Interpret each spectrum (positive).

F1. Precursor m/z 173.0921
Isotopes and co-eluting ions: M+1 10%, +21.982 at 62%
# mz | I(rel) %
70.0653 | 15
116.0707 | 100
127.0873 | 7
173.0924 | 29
Tentatively Glycyl-L-proline, NCC(=O)N1CCCC1C(=O)O or a related isomer (C7H12N2O3, [M+H]+). Class: Carboxylic acids and derivatives. Estimated probability 0.66. Eluted at 56 s. Collision energy 32.
Candidates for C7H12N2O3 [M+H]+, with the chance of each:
Glycyl-L-proline, NCC(=O)N1CCCC1C(=O)O (0.45)
not listed (0.55)
Assigned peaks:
m/z 70.0653 C4H8N+
m/z 116.0707 C5H10NO2+ loss of C2H3NO
m/z 127.0873 C6H11N2O+ loss of CH2O2
m/z 173.0924 precursor

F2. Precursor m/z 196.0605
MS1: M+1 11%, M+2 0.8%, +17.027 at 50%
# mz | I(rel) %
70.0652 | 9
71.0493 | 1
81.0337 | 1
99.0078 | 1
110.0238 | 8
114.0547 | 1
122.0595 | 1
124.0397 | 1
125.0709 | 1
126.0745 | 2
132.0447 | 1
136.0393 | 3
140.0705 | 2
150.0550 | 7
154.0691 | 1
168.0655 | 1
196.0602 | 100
Composition C9H10NO4+; not identified further. May be an in-source fragment. Estimated probability 1.00. Eluted at 56 s. Collision energy 32.
Assigned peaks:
m/z 71.0493 C4H7O+
m/z 81.0337 C5H5O+
m/z 99.0078 C4H3O3+ loss of C5H7NO
m/z 110.0238 C5H4NO2+ loss of C4H6O2
m/z 114.0547 C5H8NO2+ loss of C4H2O2
m/z 122.0595 C7H8NO+ loss of C2H2O3
m/z 124.0397 C6H6NO2+ loss of C3H4O2
m/z 132.0447 C8H6NO+ loss of CH2O2 + H2O
m/z 136.0393 C7H6NO2+ loss of C2H4O2
m/z 140.0705 C7H10NO2+ loss of C2O2
m/z 150.0550 C8H8NO2+ loss of CH2O2
m/z 168.0655 C8H10NO3+ loss of CO
m/z 196.0602 precursor

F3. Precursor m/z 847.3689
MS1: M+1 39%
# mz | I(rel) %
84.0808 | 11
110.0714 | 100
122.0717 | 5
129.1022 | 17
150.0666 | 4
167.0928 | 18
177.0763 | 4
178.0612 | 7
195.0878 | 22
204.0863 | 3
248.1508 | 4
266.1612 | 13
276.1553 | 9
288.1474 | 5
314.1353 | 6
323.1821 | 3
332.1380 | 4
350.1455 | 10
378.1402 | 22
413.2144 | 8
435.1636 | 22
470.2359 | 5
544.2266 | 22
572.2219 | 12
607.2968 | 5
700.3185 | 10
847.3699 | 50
Small ions: 167.0928 C7H11N4O+, 129.1022 C6H13N2O+, 110.0714 C5H8N3+, 84.0808 C5H10N+. Commonly read as 110.0714 (histidine immonium), though other structures fit. Formula: undetermined. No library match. Eluted at 57 s. Collision energy 32.

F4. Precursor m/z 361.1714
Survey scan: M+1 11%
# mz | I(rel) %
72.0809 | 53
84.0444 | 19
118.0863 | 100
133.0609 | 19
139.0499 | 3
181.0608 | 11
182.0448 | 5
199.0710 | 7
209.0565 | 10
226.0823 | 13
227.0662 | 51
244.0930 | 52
Tentatively Asp-Gln-Val, CC(C)C(NC(=O)C(CCC(N)=O)NC(=O)C(N)CC(=O)O)C(=O)O or a related isomer (C14H24N4O7, [M+H]+). Estimated probability 0.50. Eluted at 58 s. Collision energy 32.
Assigned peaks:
m/z 72.0809 C4H10N+
m/z 84.0444 C4H6NO+
m/z 118.0863 C5H12NO2+
m/z 133.0609 C4H9N2O3+
m/z 181.0608 C8H9N2O3+
m/z 182.0448 C8H8NO4+
m/z 199.0710 C8H11N2O4+
m/z 226.0823 C9H12N3O4+
m/z 227.0662 C9H11N2O5+
m/z 244.0930 C9H14N3O5+

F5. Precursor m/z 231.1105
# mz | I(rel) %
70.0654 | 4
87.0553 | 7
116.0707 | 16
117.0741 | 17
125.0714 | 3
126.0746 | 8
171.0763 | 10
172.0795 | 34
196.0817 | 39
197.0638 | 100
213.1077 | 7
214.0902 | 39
Small ions: 171.0763 C7H11N2O3+, 116.0707 C5H10NO2+, 87.0553 C3H7N2O+. Formula: undetermined. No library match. The spectrum may be mixed. Eluted at 58 s. Collision energy 32.

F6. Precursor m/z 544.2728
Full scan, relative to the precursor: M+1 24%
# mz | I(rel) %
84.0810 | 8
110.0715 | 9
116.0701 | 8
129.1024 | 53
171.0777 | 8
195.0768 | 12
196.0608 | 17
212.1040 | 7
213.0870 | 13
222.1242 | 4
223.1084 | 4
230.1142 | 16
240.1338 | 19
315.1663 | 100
Best ion formula, uncertain: C22H38N7O9+. Estimated probability 0.51. Eluted at 58 s. Collision energy 32.
Assigned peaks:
m/z 84.0810 C5H10N+
m/z 110.0715 C5H8N3+
m/z 116.0701 C5H10NO2+
m/z 129.1024 C6H13N2O+
m/z 195.0768 C9H11N2O3+
m/z 196.0608 C9H10NO4+
m/z 212.1040 C9H14N3O3+
m/z 213.0870 C9H13N2O4+
m/z 222.1242 C11H16N3O2+
m/z 223.1084 C11H15N2O3+
m/z 240.1338 C11H18N3O3+

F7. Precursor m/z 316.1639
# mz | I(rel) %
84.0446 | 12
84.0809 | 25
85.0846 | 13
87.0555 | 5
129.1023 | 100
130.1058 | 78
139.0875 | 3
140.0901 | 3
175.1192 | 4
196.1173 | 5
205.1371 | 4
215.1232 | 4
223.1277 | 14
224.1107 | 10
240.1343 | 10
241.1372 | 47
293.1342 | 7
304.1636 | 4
Small ions: 129.1023 C6H13N2O+, 84.0809 C5H10N+, 84.0446 C4H6NO+. Commonly read as 84.0809 (lysine or pipecolate immonium), though other structures fit. Formula: undetermined. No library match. The spectrum may be mixed. Eluted at 58 s. Collision energy 32.

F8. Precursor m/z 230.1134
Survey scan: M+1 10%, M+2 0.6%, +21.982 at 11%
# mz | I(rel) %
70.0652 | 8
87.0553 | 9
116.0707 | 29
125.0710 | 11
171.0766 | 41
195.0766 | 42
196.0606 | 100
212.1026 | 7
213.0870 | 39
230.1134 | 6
Composition C9H16N3O4+; not identified further. Class: Carboxylic acids and derivatives. Estimated probability 1.00. Eluted at 59 s. Collision energy 32.
Assigned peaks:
m/z 70.0652 C4H8N+
m/z 87.0553 C3H7N2O+
m/z 116.0707 C5H10NO2+
m/z 125.0710 C6H9N2O+
m/z 171.0766 C7H11N2O3+ loss of C2H5NO
m/z 195.0766 C9H11N2O3+ loss of H2O + NH3
m/z 212.1026 C9H14N3O3+ loss of H2O
m/z 213.0870 C9H13N2O4+ loss of NH3
m/z 230.1134 precursor

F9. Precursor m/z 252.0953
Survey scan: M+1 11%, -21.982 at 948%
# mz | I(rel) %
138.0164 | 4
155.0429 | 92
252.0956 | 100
Likely prolylasparagine, NC(=O)CC(NC(=O)C1CCCN1)C(=O)O or a close isomer (C9H15N3O4, [M+Na]+). Estimated probability 0.75. Eluted at 59 s. Collision energy 32.
Candidates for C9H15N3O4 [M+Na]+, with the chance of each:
prolylasparagine, NC(=O)CC(NC(=O)C1CCCN1)C(=O)O (0.75)
not listed (0.25)
Assigned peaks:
m/z 138.0164 C4H5NNaO3+
m/z 155.0429 C4H8N2NaO3+ loss of C5H7NO
m/z 252.0956 precursor

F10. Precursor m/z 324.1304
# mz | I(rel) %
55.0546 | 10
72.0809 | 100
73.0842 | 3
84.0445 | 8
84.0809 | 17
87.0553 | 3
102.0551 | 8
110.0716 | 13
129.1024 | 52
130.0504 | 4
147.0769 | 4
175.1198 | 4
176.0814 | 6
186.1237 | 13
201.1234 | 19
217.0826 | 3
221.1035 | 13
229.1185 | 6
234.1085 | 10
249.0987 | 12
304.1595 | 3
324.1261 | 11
Tentatively Anorexigenic peptide, O=C(O)CNC(=O)C(Cc1cnc[nH]1)NC(=O)C1CCC(=O)N1 or a related isomer (C13H17N5O5, [M+H]+). This scan alone may not settle the call. Estimated probability 0.59. The spectrum may be mixed. Eluted at 59 s. Collision energy 32.
Candidates, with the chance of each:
Anorexigenic peptide, O=C(O)CNC(=O)C(Cc1cnc[nH]1)NC(=O)C1CCC(=O)N1 as [M+H]+ (0.59)
NC(CCC(=O)O)C(=O)NC(Cc1cnc[nH]1)C(=O)NCC(=O)O as [M+H-H2O]+ (0.04)
not listed (0.37)
Assigned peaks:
m/z 55.0546 C4H7+
m/z 72.0809 C4H10N+
m/z 84.0445 C4H6NO+
m/z 84.0809 C5H10N+
m/z 102.0551 C4H8NO2+
m/z 110.0716 C5H8N3+
m/z 129.1024 C6H13N2O+
m/z 147.0769 C5H11N2O3+
m/z 176.0814 C9H10N3O+
m/z 221.1035 C10H13N4O2+
m/z 229.1185 C10H17N2O4+ loss of C3HN3O
m/z 249.0987 C11H13N4O3+ loss of C2H5NO2

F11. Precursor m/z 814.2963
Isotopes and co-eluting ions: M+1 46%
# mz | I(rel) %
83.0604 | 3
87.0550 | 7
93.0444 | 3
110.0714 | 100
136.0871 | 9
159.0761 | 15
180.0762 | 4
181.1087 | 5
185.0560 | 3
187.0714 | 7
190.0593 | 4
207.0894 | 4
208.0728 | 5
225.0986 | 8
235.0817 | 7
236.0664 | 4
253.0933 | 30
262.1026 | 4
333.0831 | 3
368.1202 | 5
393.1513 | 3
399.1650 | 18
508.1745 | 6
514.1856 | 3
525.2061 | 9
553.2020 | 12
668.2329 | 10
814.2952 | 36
Small ions: 159.0761 C6H11N2O3+, 136.0871 C7H10N3+, 110.0714 C5H8N3+, 87.0550 C3H7N2O+. Commonly read as 110.0714 (histidine immonium), though other structures fit. Formula: undetermined. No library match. Eluted at 59 s. Collision energy 32.

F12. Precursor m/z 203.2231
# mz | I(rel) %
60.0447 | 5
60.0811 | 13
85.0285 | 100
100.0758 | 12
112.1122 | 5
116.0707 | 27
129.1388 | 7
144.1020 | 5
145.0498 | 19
Composition C10H27N4+; not identified further. Some main peaks are unassigned, so the spectrum may be mixed. The spectrum may be mixed. Eluted at 59 s. Collision energy 32.

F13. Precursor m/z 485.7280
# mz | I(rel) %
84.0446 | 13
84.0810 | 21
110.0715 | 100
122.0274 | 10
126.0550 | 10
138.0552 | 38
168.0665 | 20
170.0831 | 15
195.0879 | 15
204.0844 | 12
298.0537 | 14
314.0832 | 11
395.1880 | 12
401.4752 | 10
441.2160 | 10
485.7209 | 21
Small ions: 138.0552 C7H8NO2+, 126.0550 C6H8NO2+, 110.0715 C5H8N3+, 84.0810 C5H10N+, 84.0446 C4H6NO+. Commonly read as 110.0715 (histidine immonium), 84.0810 (lysine or pipecolate immonium), though other structures fit. Formula: undetermined. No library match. Eluted at 60 s. Collision energy 32.

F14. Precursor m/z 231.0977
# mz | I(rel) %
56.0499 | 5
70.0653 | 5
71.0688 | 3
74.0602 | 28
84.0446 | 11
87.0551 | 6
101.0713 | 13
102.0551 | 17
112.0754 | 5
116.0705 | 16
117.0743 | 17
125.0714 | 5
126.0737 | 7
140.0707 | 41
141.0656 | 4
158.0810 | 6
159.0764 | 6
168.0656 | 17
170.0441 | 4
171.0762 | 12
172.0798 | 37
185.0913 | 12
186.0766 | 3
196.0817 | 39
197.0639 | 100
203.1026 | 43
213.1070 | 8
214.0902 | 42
Best ion formula, uncertain: C9H15N2O5+. The spectrum may be mixed. Eluted at 61 s. Collision energy 32.

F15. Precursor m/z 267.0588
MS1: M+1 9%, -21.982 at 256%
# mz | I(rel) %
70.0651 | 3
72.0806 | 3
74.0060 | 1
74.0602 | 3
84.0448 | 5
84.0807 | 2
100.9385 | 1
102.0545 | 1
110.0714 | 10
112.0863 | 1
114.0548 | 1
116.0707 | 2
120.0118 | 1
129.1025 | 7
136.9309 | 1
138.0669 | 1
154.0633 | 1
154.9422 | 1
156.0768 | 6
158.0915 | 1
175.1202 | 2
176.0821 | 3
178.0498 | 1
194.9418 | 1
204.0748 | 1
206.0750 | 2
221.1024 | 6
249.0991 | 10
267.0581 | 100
Best ion formula, uncertain: C9H12N2NaO6+. This ion alone may not settle the call. Eluted at 62 s. Collision energy 32.

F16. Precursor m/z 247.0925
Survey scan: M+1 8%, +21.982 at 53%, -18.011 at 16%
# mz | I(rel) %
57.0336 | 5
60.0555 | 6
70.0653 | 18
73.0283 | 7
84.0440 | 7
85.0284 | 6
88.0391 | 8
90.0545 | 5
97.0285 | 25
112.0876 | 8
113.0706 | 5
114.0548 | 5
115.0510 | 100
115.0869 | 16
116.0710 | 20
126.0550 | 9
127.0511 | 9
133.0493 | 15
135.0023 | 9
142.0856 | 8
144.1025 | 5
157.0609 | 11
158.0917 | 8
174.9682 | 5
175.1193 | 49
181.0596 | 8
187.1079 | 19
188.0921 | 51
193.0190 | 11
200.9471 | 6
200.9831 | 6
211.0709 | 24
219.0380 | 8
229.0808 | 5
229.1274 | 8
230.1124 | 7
Tentatively 5,6-Dihydrouridine, O=C1CCN(C2OC(CO)C(O)C2O)C(=O)N1 (C9H14N2O6, [M+H]+). Estimated probability 0.55. Eluted at 63 s. Collision energy 32.
Candidates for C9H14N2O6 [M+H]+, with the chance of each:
5,6-Dihydrouridine, O=C1CCN(C2OC(CO)C(O)C2O)C(=O)N1 (0.55)
not listed (0.45)
Assigned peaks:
m/z 57.0336 C3H5O+
m/z 70.0653 C4H8N+
m/z 73.0283 C3H5O2+
m/z 84.0440 C4H6NO+
m/z 85.0284 C4H5O2+
m/z 88.0391 C3H6NO2+
m/z 90.0545 C3H8NO2+
m/z 97.0285 C5H5O2+
m/z 113.0706 C5H9N2O+
m/z 114.0548 C5H8NO2+
m/z 115.0510 C4H7N2O2+
m/z 115.0869 C5H11N2O+
m/z 116.0710 C5H10NO2+
m/z 126.0550 C6H8NO2+
m/z 127.0511 C5H7N2O2+
m/z 133.0493 C5H9O4+
m/z 142.0856 C7H12NO2+
m/z 144.1025 C7H14NO2+
m/z 157.0609 C6H9N2O3+ loss of C3H6O3
m/z 188.0921 C8H14NO4+ loss of CHNO2
m/z 211.0709 C9H11N2O4+ loss of 2 H2O

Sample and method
Organism or sample type: Homo sapiens
MS platform: Thermo Q Exactive HF-X Orbitrap
Study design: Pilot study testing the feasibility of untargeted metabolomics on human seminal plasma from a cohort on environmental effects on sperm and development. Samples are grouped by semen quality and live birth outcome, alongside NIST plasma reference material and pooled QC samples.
Birth outcome: Live birth
Clinical group: low semen quality
Material: seminal plasma
This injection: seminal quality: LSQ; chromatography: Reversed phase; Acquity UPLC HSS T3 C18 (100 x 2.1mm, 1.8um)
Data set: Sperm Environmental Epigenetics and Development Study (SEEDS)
